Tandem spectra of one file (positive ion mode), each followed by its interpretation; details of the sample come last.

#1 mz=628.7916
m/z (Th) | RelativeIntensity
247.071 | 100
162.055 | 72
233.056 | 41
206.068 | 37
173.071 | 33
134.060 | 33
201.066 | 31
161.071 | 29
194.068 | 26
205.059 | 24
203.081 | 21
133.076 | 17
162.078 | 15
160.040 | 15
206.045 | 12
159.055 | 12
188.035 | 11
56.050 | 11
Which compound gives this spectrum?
The ion is C14H7BrKO17S2+. Some main peaks are unassigned, so the spectrum may be mixed. RT 0.6 min.

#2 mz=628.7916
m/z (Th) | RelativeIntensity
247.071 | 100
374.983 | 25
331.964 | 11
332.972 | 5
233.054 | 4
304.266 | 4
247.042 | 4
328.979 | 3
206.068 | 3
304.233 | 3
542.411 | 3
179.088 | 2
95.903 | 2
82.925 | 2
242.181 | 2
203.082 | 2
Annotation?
The ion is C14H7BrKO17S2+. Some main peaks are unassigned, so the spectrum may be mixed. RT 1.6 min.

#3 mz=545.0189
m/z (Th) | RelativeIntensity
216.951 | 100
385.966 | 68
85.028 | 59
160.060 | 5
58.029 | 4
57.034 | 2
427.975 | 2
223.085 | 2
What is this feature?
The ion is C16H21N2O13S3+. (p = 1.00). RT 5.6 min.
Peaks:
385.966 = C10H12NO9S3+ (C6H9NO4 lost)
160.060 = C6H10NO4+
85.028 = C4H5O2+
58.029 = C2H4NO+

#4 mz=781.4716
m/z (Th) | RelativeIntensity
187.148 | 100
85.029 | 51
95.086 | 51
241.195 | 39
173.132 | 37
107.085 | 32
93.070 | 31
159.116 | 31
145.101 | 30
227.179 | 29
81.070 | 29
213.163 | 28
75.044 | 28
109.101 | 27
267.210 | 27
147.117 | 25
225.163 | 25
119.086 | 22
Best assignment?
[M+H]+ of C42H68O13; a weak lead is Saikosaponin A, CC1OC(OC2CCC3(C)C(CCC4(C)C3C=CC35OCC6(CCC(C)(C)CC63)C(O)CC45C)C2(C)CO)C(O)C(OC2OC(CO)C(O)C(O)C2O)C1O or something close to it. Likely class: Prenol lipids. (p = 0.59). RT 5.6 min.
Peaks:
267.210 = C20H27+
241.195 = C18H25+
227.179 = C17H23+
225.163 = C17H21+
213.163 = C16H21+
187.148 = C14H19+
173.132 = C13H17+
159.116 = C12H15+
147.117 = C11H15+
145.101 = C11H13+
119.086 = C9H11+
109.101 = C8H13+
107.085 = C8H11+
95.086 = C7H11+
93.070 = C7H9+
85.029 = C4H5O2+
81.070 = C6H9+
75.044 = C3H7O2+
Possible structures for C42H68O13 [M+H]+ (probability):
Saikosaponin b2, CC1OC(OC2CCC3(C)C(CCC4(C)C3C=CC3=C5CC(C)(C)CCC5(CO)C(O)CC34C)C2(C)CO)C(O)C(OC2OC(CO)C(O)C(O)C2O)C1O, p=0.30
Saikosaponin A, CC1OC(OC2CCC3(C)C(CCC4(C)C3C=CC35OCC6(CCC(C)(C)CC63)C(O)CC45C)C2(C)CO)C(O)C(OC2OC(CO)C(O)C(O)C2O)C1O, p=0.22
CC1OC(OC2C(O)C(CO)OC(OC3CCC4(C)C(CCC5(C)C4C=CC4=C6CC(C)(C)CCC6(CO)C(O)CC45C)C3(C)CO)C2O)C(O)C(O)C1O, p=0.07
CC1OC(OC2CC3(C)C(=C4CC(C)(C)CCC42CO)C=CC2C4(C)CCC(O)C(C)(CO)C4CCC23C)C(O)C(OC2OC(CO)C(O)C(O)C2O)C1O, p=0.04
Saikosaponin A,(S), CC1OC(OC2C(O)C(CO)OC(OC3CCC4(C)C(CCC5(C)C4C=CC46OCC7(CCC(C)(C)CC74)C(O)CC56C)C3(C)CO)C2O)C(O)C(O)C1O, p=0.04
something else, p=0.33

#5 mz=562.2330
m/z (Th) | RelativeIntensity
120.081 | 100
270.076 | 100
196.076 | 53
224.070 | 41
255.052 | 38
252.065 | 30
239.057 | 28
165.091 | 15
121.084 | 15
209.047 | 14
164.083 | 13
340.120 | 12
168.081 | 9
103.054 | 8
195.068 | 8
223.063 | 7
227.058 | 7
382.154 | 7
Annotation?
Ion formula probably C34H32N3O5+. (p = 0.69). RT 6.8 min.
Peaks:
382.154 = C24H20N3O2+ (C10H12O3 lost)
340.120 = C22H16N2O2+•
270.076 = C15H12NO4+
255.052 = C14H9NO4+•
252.065 = C15H10NO3+
239.057 = C14H9NO3+•
224.070 = C14H10NO2+
209.047 = C13H7NO2+•
196.076 = C13H10NO+
168.081 = C12H10N+
165.091 = C10H13O2+
164.083 = C10H12O2+•
120.081 = C8H10N+
103.054 = C8H7+

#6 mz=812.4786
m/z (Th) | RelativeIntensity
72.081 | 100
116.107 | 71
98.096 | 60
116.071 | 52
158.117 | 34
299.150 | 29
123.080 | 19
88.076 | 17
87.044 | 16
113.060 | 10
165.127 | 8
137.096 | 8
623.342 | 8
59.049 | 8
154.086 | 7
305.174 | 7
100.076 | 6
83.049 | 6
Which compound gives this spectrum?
Ion C43H66N5O10+, likely [M+H]+ of C43H65N5O10; structure open. (p = 1.00). RT 8.2 min.
Peaks:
305.174 = C18H25O4+
299.150 = C16H19N4O2+
165.127 = C11H17O+
158.117 = C8H16NO2+
154.086 = C8H12NO2+
137.096 = C9H13O+
123.080 = C8H11O+
116.107 = C6H14NO+
116.071 = C5H10NO2+
113.060 = C6H9O2+
100.076 = C5H10NO+
98.096 = C6H12N+
88.076 = C4H10NO+
87.044 = C4H7O2+
83.049 = C5H7O+
72.081 = C4H10N+
59.049 = C3H7O+
Possible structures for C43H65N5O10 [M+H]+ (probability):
Telithromycin, CCC1OC(=O)C(C)C(=O)C(C)C(OC2OC(C)CC(N(C)C)C2O)C(C)(OC)CC(C)C(=O)C(C)C2N(CCCCn3cnc(-c4cccnc4)c3)C(=O)OC12C, p=0.30
CCC1OC(=O)C(C)C(=O)C(C)C(OC2OC(C)CC(N(C)C)C2O)C(C)(OC)CC(C)C(=O)C(C)C2C1OC(=O)N2CCCCn1cnc(-c2ccc(C)nc2)c1, p=0.10
CCC1OC(=O)C(C)C(=O)C(C)C(OC2OC(C)CC(N(C)C)C2O)C(C)(OC)CC(C)C(=O)CC2N(CCCCn3cnc(-c4ccncc4)c3)C(=O)OC12CC, p=0.07
CCC1OC(=O)C(C)C(=O)C(C)C(OC2OC(C)CC(N(C)C)C2O)C(C)(OC)CC(C)C(=O)C(C)C2N(CCCCn3ccc(-c4cccnc4)n3)C(=O)OC12C, p=0.07
CCC1OC(=O)C(C)C(=O)C(C)C(OC2OC(C)CC(N(C)C)C2O)C(C)(O)CC(C)C(=O)C(C)(C)C2N(CCCCn3cnc(-c4cccnc4)c3)C(=O)OC12C, p=0.06
something else, p=0.40

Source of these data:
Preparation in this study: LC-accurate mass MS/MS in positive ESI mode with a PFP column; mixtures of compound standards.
Material: mixture of reference compounds (metabolites and exposome chemicals)
Run type: standard
Method: positive ESI, PFP column
Project: 2022 CASMI Contest - Raw Data
